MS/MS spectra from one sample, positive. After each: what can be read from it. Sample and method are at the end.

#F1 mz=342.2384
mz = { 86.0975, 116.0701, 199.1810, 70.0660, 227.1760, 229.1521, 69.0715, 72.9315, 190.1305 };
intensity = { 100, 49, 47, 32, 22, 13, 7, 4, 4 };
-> Tentatively Ile-Ile-Pro, CCC(C)C(N)C(=O)NC(C(=O)N1CCCC1C(=O)O)C(C)CC or a related isomer (C17H31N3O4, [M+H]+). Class: Carboxylic acids and derivatives. (p = 0.53). Eluted at 8.1 min.
Fragment ions: 227.1760: C12H23N2O2+ | 199.1810: C11H23N2O+ | 116.0701: C5H10NO2+ | 86.0975: C5H12N+ | 70.0660: C4H8N+
Ranked candidates for C17H31N3O4 [M+H]+: 13% Ile-Ile-Pro, CCC(C)C(N)C(=O)NC(C(=O)N1CCCC1C(=O)O)C(C)CC | 8% Ile-Leu-Pro, CCC(C)C(N)C(=O)NC(CC(C)C)C(=O)N1CCCC1C(=O)O | 5% Leu-Ile-Pro, CCC(C)C(NC(=O)C(N)CC(C)C)C(=O)N1CCCC1C(=O)O | 5% Leu-Leu-Pro, CC(C)CC(N)C(=O)NC(CC(C)C)C(=O)N1CCCC1C(=O)O | 69% other

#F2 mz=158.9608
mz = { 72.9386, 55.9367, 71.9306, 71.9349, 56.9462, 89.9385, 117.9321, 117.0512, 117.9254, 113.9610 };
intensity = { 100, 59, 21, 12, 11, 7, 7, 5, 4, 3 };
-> Reads as inorganic or metal-containing ion. (p = 0.80). Eluted at 8.1 min.

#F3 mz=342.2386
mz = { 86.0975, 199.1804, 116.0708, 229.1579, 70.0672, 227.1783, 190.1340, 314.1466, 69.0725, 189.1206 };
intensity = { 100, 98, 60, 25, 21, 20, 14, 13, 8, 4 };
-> Tentatively Ile-Ile-Pro, CCC(C)C(N)C(=O)NC(C(=O)N1CCCC1C(=O)O)C(C)CC or a related isomer (C17H31N3O4, [M+H]+). Class: Carboxylic acids and derivatives. (p = 0.52). Eluted at 8.1 min.
Fragment ions: 199.1804: C11H23N2O+ | 116.0708: C5H10NO2+ | 86.0975: C5H12N+
Ranked candidates for C17H31N3O4 [M+H]+: 13% Ile-Ile-Pro, CCC(C)C(N)C(=O)NC(C(=O)N1CCCC1C(=O)O)C(C)CC | 8% Ile-Leu-Pro, CCC(C)C(N)C(=O)NC(CC(C)C)C(=O)N1CCCC1C(=O)O | 5% Leu-Ile-Pro, CCC(C)C(NC(=O)C(N)CC(C)C)C(=O)N1CCCC1C(=O)O | 5% Leu-Leu-Pro, CC(C)CC(N)C(=O)NC(CC(C)C)C(=O)N1CCCC1C(=O)O | 69% other

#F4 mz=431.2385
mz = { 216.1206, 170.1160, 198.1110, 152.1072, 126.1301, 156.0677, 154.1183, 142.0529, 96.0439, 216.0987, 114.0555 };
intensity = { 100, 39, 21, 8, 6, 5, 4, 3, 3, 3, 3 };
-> The ion at 216.1206 would be the monomer if this is a proton-bound dimer. Formula: undetermined. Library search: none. Eluted at 8.1 min.

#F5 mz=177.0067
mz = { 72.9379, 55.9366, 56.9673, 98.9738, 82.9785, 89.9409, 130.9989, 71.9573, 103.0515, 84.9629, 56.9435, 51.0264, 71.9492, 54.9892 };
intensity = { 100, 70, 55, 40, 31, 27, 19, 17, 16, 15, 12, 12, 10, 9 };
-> Reads as inorganic or metal-containing ion. (p = 0.80). Eluted at 8.1 min.

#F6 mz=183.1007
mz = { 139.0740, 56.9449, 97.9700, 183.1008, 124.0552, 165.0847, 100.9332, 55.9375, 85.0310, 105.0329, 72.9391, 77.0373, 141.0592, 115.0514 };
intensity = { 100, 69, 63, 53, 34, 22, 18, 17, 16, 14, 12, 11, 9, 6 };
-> The ion is C10H15O3+. A better scan would help confirm this. Some main peaks are unassigned, so the spectrum may be mixed. Eluted at 8.1 min.

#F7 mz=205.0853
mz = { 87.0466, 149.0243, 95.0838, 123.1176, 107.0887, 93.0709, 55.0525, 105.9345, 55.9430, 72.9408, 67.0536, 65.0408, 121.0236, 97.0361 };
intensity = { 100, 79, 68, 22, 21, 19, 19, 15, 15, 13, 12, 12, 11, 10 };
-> Best ion formula, uncertain: C12H13O3+. A better scan would help confirm this. Some main peaks are unassigned, so the spectrum may be mixed. Eluted at 8.1 min.

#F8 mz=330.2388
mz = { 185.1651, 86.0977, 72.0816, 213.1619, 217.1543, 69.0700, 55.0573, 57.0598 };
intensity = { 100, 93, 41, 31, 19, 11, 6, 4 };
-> C16H32N3O4+; most likely C16H31N3O4 as [M+H]+. No structure assigned. (p = 0.98). Eluted at 8.1 min.
Fragment ions: 217.1543: C10H21N2O3+ | 185.1651: C10H21N2O+ | 86.0977: C5H12N+ | 72.0816: C4H10N+ | 69.0700: C5H9+
Ranked candidates for C16H31N3O4 [M+H]+: 11% Leu-Val-Val, CC(C)CC(N)C(=O)NC(C(=O)NC(C(=O)O)C(C)C)C(C)C | 5% Ile-Val-Val, CCC(C)C(N)C(=O)NC(C(=O)NC(C(=O)O)C(C)C)C(C)C | 5% Val-Ile-Val, CCC(C)C(NC(=O)C(N)C(C)C)C(=O)NC(C(=O)O)C(C)C | 3% Val-Leu-Val, CC(C)CC(NC(=O)C(N)C(C)C)C(=O)NC(C(=O)O)C(C)C | 76% other

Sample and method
Source given for the study: vinegar
Instrument: Agilent 5977B,  TripleTOF5600
This injection: material: commercial vinegar
Dataset: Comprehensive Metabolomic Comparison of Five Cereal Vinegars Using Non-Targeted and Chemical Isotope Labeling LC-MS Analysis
Keywords: GC-MS, LC-MS
